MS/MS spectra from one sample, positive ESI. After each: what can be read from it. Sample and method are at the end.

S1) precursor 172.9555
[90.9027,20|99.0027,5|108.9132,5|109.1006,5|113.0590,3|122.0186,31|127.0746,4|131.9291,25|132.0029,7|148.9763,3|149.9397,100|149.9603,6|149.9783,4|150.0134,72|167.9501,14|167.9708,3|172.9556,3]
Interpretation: Probably not a sample metabolite as such: iron adduct ion, FeC4H6N2Cl+. RT = 998 s

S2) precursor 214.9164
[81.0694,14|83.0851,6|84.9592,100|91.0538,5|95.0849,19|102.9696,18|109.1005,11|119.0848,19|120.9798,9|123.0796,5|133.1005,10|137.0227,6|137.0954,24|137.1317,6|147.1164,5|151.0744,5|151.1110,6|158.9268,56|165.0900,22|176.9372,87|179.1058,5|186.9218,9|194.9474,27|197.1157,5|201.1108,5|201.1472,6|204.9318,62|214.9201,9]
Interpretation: Likely inorganic or metal-containing ion. A better scan would help confirm this. RT = 998 s

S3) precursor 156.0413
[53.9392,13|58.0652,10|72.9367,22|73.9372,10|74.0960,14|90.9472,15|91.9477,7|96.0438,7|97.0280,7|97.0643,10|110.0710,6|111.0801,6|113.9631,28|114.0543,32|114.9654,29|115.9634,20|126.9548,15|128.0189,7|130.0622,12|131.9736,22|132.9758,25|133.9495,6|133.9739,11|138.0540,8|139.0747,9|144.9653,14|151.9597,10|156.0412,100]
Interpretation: Ion formula probably C3H11NO4P+. This spectrum alone may not be enough to confirm it. Some main peaks are unassigned, so the spectrum may be mixed. RT = 999 s

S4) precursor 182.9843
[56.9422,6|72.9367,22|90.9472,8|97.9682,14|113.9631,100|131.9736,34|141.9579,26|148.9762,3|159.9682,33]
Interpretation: Likely inorganic or metal-containing ion. RT = 999 s

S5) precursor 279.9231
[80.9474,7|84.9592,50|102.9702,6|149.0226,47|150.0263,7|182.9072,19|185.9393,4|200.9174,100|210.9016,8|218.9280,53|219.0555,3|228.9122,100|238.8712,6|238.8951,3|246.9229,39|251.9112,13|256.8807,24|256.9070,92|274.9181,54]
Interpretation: Likely inorganic or metal-containing ion. RT = 1002 s

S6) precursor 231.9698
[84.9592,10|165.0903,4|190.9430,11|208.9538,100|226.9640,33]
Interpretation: Likely inorganic or metal-containing ion. RT = 1003 s

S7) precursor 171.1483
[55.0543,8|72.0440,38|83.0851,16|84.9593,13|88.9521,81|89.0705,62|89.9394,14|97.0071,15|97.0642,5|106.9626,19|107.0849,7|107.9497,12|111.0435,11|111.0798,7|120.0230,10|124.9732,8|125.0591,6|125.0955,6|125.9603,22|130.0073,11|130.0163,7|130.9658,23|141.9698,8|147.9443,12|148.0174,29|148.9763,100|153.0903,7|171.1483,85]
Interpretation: C9H19N2O+; most likely C9H18N2O as [M+H]+. No structure assigned. Some main peaks are unassigned, so the spectrum may be mixed. RT = 1004 s

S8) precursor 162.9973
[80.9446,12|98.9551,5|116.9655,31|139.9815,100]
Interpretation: Likely inorganic or metal-containing ion. RT = 1007 s

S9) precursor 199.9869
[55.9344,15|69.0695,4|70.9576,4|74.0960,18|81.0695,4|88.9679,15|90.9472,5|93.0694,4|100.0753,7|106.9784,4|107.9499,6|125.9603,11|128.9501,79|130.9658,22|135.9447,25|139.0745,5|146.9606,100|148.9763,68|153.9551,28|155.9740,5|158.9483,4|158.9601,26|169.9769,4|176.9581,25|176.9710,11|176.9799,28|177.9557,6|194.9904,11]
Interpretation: Likely inorganic or metal-containing ion. RT = 1007 s

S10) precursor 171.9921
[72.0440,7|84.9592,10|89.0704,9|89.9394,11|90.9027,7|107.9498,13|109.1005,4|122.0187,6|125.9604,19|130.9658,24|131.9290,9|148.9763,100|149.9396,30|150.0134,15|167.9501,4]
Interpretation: Likely inorganic or metal-containing ion. RT = 1007 s

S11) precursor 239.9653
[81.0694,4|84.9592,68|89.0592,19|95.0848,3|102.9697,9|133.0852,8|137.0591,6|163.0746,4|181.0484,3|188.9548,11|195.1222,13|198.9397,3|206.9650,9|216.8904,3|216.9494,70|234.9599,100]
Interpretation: Probably not a sample metabolite as such: calcium adduct ion, CaC3H6NO9+. RT = 1008 s

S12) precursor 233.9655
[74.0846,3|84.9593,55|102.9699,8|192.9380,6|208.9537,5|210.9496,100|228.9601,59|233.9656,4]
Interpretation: Likely inorganic or metal-containing ion. RT = 1009 s

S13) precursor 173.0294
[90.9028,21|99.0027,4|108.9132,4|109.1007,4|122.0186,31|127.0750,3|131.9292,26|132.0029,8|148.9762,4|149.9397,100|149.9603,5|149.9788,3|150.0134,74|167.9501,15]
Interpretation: Likely inorganic or metal-containing ion. A better scan would help confirm this. RT = 1009 s

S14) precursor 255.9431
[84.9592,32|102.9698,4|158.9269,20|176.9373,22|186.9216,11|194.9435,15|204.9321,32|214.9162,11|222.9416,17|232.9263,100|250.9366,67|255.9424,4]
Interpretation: Likely inorganic or metal-containing ion. RT = 1010 s

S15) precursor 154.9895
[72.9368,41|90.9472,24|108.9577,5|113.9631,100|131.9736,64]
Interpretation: Likely inorganic or metal-containing ion. RT = 1013 s

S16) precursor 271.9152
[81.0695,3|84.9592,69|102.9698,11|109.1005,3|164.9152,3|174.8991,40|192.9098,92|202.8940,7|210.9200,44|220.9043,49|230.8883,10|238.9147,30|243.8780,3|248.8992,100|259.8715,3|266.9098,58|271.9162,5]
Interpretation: Likely inorganic or metal-containing ion. RT = 1016 s

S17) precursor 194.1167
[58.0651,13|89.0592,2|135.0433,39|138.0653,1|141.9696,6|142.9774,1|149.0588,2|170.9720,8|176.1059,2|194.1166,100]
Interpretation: Composition C11H16NO2+; not identified further. A better scan would help confirm this. RT = 1019 s.
Candidates, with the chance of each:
4-[2-(methylamino)propyl]benzoic acid, CNC(C)Cc1ccc(C(=O)O)cc1 as [M+H]+ 0.05
3,4-Methylenedioxy-N-methylamphetamine (MDMA), CNC(C)Cc1ccc2c(c1)OCO2 as [M+H]+ 0.05
(4-carboxyphenyl)methyl-trimethylazanium, C[N+](C)(C)Cc1ccc(C(=O)O)cc1 as [M]+ 0.05
not listed 0.85
Peaks:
194.1166: precursor
149.0588: C9H9O2+ (C2H7N lost)
135.0433: C8H7O2+ (C3H9N lost)
58.0651: C3H8N+ (C8H8O2 lost)

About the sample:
Source given for the study: environmental samples
Study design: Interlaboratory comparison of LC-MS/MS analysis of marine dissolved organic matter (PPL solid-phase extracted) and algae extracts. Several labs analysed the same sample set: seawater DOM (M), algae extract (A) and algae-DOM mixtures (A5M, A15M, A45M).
Material: algae extract 5% in marine DOM
Method: laboratory 30
Extract: PPL solid-phase extraction
Study: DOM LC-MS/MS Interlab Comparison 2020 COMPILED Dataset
